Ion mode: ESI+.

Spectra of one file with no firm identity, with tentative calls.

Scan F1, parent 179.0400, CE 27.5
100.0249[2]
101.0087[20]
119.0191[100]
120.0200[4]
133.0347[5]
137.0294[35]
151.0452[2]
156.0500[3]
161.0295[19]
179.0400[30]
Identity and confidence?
Neutral losses: H2O to 161.0295, C2H2O to 137.0294, C2H4O2 to 119.0191.

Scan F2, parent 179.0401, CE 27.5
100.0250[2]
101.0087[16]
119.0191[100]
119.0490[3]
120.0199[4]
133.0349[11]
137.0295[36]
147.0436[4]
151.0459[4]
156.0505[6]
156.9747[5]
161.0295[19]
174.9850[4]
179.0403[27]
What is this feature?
Neutral losses: H2O to 161.0295, C2H2O to 137.0295, CH2O2 to 133.0349, C2H4O2 to 119.0191.

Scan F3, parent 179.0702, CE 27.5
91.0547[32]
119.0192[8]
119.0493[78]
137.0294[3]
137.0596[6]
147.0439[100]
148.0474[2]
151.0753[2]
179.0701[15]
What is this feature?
[M+H]+ of C10H10O3; best candidate, uncertain: Methyl 4-hydroxycinnamate, COC(=O)C=Cc1ccc(O)cc1. Estimated probability 0.68.
Chance of each structure for C10H10O3 [M+H]+: Methyl 4-hydroxycinnamate, COC(=O)C=Cc1ccc(O)cc1, p=0.68; not listed, p=0.32
Peak formulas, by exact mass: 91.0547 C7H7+; 119.0493 C8H7O+; 137.0596 C8H9O2+; 147.0439 C9H7O2+; 179.0701 C10H11O3+ (precursor)

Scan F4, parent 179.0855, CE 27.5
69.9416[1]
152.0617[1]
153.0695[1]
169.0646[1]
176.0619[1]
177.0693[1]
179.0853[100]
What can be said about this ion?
Composition C14H11+; not identified further.

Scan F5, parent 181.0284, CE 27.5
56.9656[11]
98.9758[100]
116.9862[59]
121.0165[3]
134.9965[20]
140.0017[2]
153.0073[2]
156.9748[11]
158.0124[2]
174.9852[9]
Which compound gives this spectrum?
Reads as inorganic or metal-containing ion. Estimated probability 0.80.

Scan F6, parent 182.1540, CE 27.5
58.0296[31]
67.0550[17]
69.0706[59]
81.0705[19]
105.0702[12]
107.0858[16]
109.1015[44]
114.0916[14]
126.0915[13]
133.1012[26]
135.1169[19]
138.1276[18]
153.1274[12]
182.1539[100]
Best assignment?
Ion C11H20NO+, likely [M+H]+ of C11H19NO; structure open. Estimated probability 0.84.
Peak formulas, by exact mass: 58.0296 C2H4NO+; 67.0550 C5H7+; 69.0706 C5H9+; 81.0705 C6H9+; 105.0702 C8H9+; 107.0858 C8H11+; 109.1015 C8H13+; 114.0916 C6H12NO+; 126.0915 C7H12NO+; 133.1012 C10H13+; 135.1169 C10H15+; 138.1276 C9H16N+; 153.1274 C10H17O+; 182.1539 C11H20NO+ (precursor)

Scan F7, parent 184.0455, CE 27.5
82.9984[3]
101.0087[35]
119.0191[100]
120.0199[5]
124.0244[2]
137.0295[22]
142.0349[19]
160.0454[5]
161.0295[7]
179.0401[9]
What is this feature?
Probably not a sample metabolite as such: magnesium adduct ion, MgC6H10NO4+. Estimated probability 0.63.

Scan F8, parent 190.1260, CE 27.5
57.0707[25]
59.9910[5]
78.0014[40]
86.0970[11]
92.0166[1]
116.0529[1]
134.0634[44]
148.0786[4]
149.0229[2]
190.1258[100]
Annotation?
Ion C9H20NOS+, likely [M+H]+ of C9H19NOS; structure open. Estimated probability 0.87.
Peak formulas, by exact mass: 57.0707 C4H9+; 59.9910 CH2NS+; 78.0014 CH4NOS+; 86.0970 C5H12N+; 134.0634 C5H12NOS+; 148.0786 C6H14NOS+; 190.1258 C9H20NOS+ (precursor)

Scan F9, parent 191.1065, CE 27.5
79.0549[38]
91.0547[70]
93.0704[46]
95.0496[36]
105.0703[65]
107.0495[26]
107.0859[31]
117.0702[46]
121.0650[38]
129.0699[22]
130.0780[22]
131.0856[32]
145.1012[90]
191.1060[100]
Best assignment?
Likely CCC=Cc1oc(O)c2c1CCC=C2 (C12H14O2, [M+H]+). Estimated probability 0.72.
Chance of each structure for C12H14O2 [M+H]+: CCC=Cc1oc(O)c2c1CCC=C2, p=0.72; not listed, p=0.28
Peak formulas, by exact mass: 79.0549 C6H7+; 91.0547 C7H7+; 93.0704 C7H9+; 95.0496 C6H7O+; 105.0703 C8H9+; 107.0495 C7H7O+; 107.0859 C8H11+; 117.0702 C9H9+; 121.0650 C8H9O+; 129.0699 C10H9+; 130.0780 C10H10+•; 131.0856 C10H11+; 145.1012 C11H13+; 191.1060 C12H15O2+ (precursor)

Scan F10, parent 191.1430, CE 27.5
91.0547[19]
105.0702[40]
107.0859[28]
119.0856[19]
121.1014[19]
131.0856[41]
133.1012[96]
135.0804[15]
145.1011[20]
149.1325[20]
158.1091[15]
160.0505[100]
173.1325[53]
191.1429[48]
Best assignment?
Composition C13H19O+; not identified further. Estimated probability 1.00.
Chance of each structure for C13H18O [M+H]+: 4-(6,6-dimethyl-2-bicyclo[3.1.1]hept-2-enyl)but-3-en-2-one, CC(=O)C=CC1=CCC2CC1C2(C)C, p=0.08; 4-[(E)-but-2-enylidene]-3,5,5-trimethylcyclohex-2-en-1-one, CC=CC=C1C(C)=CC(=O)CC1(C)C, p=0.04; not listed, p=0.88
Peak formulas, by exact mass: 91.0547 C7H7+; 105.0702 C8H9+; 107.0859 C8H11+; 119.0856 C9H11+; 121.1014 C9H13+; 131.0856 C10H11+; 133.1012 C10H13+; 135.0804 C9H11O+; 145.1011 C11H13+; 149.1325 C11H17+; 158.1091 C12H14+•; 173.1325 C13H17+; 191.1429 C13H19O+ (precursor)

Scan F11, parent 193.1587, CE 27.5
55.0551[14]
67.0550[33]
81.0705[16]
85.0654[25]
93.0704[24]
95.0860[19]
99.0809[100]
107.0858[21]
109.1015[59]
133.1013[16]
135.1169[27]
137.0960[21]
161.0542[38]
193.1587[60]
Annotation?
Ion C13H21O+, likely [M+H]+ of C13H20O; structure open. Estimated probability 0.76.
Chance of each structure for C13H20O [M+H]+: Ionone, CC(=O)C=CC1C(C)=CCCC1(C)C, p=0.13; pseudoionone, CC(=O)C=CC=C(C)CCC=C(C)C, p=0.13; Edulan II, CC1CC=C2C(C)(C)CC=CC2(C)O1, p=0.03; not listed, p=0.71
Peak formulas, by exact mass: 55.0551 C4H7+; 67.0550 C5H7+; 81.0705 C6H9+; 85.0654 C5H9O+; 93.0704 C7H9+; 95.0860 C7H11+; 99.0809 C6H11O+; 107.0858 C8H11+; 109.1015 C8H13+; 133.1013 C10H13+; 135.1169 C10H15+; 137.0960 C9H13O+; 193.1587 C13H21O+ (precursor)

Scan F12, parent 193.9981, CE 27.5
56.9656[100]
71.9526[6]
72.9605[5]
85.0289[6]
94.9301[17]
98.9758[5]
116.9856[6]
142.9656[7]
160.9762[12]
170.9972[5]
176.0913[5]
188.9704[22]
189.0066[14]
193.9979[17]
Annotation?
Reads as inorganic or metal-containing ion. Estimated probability 0.65.

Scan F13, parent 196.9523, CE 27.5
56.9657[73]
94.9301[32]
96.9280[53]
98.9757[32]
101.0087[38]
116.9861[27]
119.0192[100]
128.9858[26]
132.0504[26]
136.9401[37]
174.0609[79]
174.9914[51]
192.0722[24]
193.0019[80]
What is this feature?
Neutral losses: HPO3 to 116.9861, H3PO4 to 98.9757.

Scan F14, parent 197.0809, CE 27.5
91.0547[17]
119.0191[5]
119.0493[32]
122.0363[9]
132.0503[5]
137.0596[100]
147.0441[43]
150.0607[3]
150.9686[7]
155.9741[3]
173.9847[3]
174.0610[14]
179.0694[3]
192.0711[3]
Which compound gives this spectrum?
[M+H]+ of C10H12O4; a weak lead is 4Hydroxy3MEthoxyPhenylPropionic acid, COc1cc(CCC(=O)O)ccc1O or something close to it. Estimated probability 0.63.
Chance of each structure for C10H12O4 [M+H]+: 4Hydroxy3MEthoxyPhenylPropionic acid, COc1cc(CCC(=O)O)ccc1O, p=0.16; COc1cc(CC(=O)CO)ccc1O, p=0.09; 1-(4-hydroxy-3-methoxyphenyl)-2-methoxyethanone, COCC(=O)c1ccc(O)c(OC)c1, p=0.08; not listed, p=0.67
Peak formulas, by exact mass: 91.0547 C7H7+; 119.0493 C8H7O+; 137.0596 C8H9O2+; 147.0441 C9H7O2+

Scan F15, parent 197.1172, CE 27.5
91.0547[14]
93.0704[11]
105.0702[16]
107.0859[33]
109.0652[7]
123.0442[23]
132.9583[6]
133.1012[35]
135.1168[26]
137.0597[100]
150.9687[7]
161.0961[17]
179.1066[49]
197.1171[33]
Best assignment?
[M+H]+ of C11H16O3; best candidate, uncertain: Loliolide, CC1(C)CC(O)CC2(C)OC(=O)C=C12. Estimated probability 0.60.
Chance of each structure for C11H16O3 [M+H]+: Loliolide, CC1(C)CC(O)CC2(C)OC(=O)C=C12, p=0.60; not listed, p=0.40
Peak formulas, by exact mass: 91.0547 C7H7+; 93.0704 C7H9+; 105.0702 C8H9+; 107.0859 C8H11+; 109.0652 C7H9O+; 123.0442 C7H7O2+; 133.1012 C10H13+; 135.1168 C10H15+; 137.0597 C8H9O2+; 161.0961 C11H13O+; 179.1066 C11H15O2+; 197.1171 C11H17O3+ (precursor)

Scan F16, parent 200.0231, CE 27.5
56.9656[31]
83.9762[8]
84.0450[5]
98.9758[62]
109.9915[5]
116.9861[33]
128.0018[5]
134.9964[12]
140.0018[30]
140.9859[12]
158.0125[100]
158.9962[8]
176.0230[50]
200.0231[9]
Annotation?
Probably not a sample metabolite as such: calcium adduct ion, CaC6H10NO4+. Estimated probability 0.80.

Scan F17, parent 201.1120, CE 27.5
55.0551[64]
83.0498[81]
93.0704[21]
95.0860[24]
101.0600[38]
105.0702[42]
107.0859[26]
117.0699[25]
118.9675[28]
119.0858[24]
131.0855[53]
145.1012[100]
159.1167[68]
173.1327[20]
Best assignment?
Composition C10H17O4+; not identified further. Estimated probability 1.00.
Peak formulas, by exact mass: 55.0551 C4H7+; 83.0498 C5H7O+; 93.0704 C7H9+; 95.0860 C7H11+; 101.0600 C5H9O2+; 105.0702 C8H9+; 107.0859 C8H11+; 117.0699 C9H9+; 119.0858 C9H11+

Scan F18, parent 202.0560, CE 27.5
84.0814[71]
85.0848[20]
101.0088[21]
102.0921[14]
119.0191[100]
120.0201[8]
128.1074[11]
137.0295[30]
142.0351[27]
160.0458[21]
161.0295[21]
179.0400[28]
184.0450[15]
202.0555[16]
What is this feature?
Neutral losses: H2O to 184.0450, C2H2O to 160.0458, C2H4O2 to 142.0351.

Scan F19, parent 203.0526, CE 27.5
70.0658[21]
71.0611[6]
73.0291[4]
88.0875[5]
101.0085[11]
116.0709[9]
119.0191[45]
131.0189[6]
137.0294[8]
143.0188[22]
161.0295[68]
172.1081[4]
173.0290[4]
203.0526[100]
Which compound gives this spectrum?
No confident match or formula.

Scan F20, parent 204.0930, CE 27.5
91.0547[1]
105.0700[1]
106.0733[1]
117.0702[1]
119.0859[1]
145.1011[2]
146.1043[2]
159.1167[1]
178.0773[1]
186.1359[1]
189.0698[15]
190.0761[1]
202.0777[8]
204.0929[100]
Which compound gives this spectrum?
Unassigned.

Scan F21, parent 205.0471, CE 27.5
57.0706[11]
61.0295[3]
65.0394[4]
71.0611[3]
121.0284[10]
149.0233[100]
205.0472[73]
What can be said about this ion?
Best ion formula, uncertain: C9H10NaO4+. Estimated probability 0.57.
Chance of each structure for C9H10O4 [M+Na]+: ethyl 2-hydroperoxybenzoate, CCOC(=O)c1ccccc1OO, p=0.11; not listed, p=0.89
Peak formulas, by exact mass: 65.0394 C5H5+; 121.0284 C7H5O2+; 149.0233 C8H5O3+; 205.0472 C9H10NaO4+ (precursor)

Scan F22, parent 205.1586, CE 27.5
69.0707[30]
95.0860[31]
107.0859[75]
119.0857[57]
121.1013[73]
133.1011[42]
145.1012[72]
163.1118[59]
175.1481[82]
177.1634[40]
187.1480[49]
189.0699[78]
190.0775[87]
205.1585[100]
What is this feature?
Composition C14H21O+; not identified further. Estimated probability 1.00.
Peak formulas, by exact mass: 69.0707 C5H9+; 95.0860 C7H11+; 107.0859 C8H11+; 119.0857 C9H11+; 121.1013 C9H13+; 133.1011 C10H13+; 145.1012 C11H13+; 163.1118 C11H15O+; 175.1481 C13H19+; 177.1634 C13H21+; 187.1480 C14H19+; 205.1585 C14H21O+ (precursor)

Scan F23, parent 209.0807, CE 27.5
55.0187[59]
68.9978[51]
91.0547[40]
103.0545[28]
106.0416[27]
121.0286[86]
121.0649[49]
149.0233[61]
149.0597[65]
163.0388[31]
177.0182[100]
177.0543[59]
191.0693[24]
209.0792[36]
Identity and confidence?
Composition C11H13O4+; not identified further. Estimated probability 1.00.
Peak formulas, by exact mass: 55.0187 C3H3O+; 68.9978 C3HO2+; 91.0547 C7H7+; 103.0545 C8H7+; 106.0416 C7H6O+•; 121.0286 C7H5O2+; 121.0649 C8H9O+; 149.0233 C8H5O3+; 149.0597 C9H9O2+; 163.0388 C9H7O3+; 177.0543 C10H9O3+; 209.0792 C11H13O4+ (precursor)

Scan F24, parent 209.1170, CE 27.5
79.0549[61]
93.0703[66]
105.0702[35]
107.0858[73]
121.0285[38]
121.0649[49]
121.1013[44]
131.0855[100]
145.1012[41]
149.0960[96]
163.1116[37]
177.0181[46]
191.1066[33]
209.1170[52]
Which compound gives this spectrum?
Composition C12H17O3+; not identified further. Estimated probability 1.00.
Peak formulas, by exact mass: 79.0549 C6H7+; 93.0703 C7H9+; 105.0702 C8H9+; 107.0858 C8H11+; 121.0285 C7H5O2+; 121.0649 C8H9O+; 121.1013 C9H13+; 131.0855 C10H11+; 145.1012 C11H13+; 149.0960 C10H13O+; 163.1116 C11H15O+; 191.1066 C12H15O2+; 209.1170 C12H17O3+ (precursor)

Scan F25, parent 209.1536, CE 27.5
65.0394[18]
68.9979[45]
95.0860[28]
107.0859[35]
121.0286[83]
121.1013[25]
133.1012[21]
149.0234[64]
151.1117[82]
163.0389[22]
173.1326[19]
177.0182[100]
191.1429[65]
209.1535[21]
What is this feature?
Ion C13H21O2+, likely [M+H]+ of C13H20O2; structure open. Estimated probability 0.92.
Peak formulas, by exact mass: 65.0394 C5H5+; 68.9979 C3HO2+; 95.0860 C7H11+; 107.0859 C8H11+; 121.1013 C9H13+; 133.1012 C10H13+; 151.1117 C10H15O+; 173.1326 C13H17+; 191.1429 C13H19O+; 209.1535 C13H21O2+ (precursor)

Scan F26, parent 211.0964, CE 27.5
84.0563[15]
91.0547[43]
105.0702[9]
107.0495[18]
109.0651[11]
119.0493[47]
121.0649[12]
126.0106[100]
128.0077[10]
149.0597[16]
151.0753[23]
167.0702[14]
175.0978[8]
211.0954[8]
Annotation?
Composition C11H15O4+; not identified further. Estimated probability 1.00.
Peak formulas, by exact mass: 91.0547 C7H7+; 105.0702 C8H9+; 107.0495 C7H7O+; 109.0651 C7H9O+; 119.0493 C8H7O+; 121.0649 C8H9O+; 149.0597 C9H9O2+; 151.0753 C9H11O2+; 167.0702 C9H11O3+; 211.0954 C11H15O4+ (precursor)

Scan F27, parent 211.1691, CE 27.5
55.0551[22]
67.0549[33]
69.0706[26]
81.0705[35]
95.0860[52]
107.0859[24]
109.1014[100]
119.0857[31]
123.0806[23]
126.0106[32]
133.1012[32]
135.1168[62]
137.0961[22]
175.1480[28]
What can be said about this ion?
Ion C13H23O2+, likely [M+H]+ of C13H22O2; structure open. Estimated probability 0.82.
Peak formulas, by exact mass: 55.0551 C4H7+; 67.0549 C5H7+; 69.0706 C5H9+; 81.0705 C6H9+; 95.0860 C7H11+; 107.0859 C8H11+; 109.1014 C8H13+; 123.0806 C8H11O+; 133.1012 C10H13+; 135.1168 C10H15+; 137.0961 C9H13O+; 175.1480 C13H19+

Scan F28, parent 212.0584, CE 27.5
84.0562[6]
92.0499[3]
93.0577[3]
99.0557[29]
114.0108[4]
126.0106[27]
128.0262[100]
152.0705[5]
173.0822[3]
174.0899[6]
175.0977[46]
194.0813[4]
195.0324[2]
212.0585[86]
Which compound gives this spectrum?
Fragments with one fitting formula: 99.0557 C4H7N2O+, 84.0562 C3H6N3+.

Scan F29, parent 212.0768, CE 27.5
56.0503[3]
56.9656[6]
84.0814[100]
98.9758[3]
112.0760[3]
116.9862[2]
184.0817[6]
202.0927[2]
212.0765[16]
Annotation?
Candidate ion formulas, none certain: C6H14NO7+ (score 0.71, explains 52%).
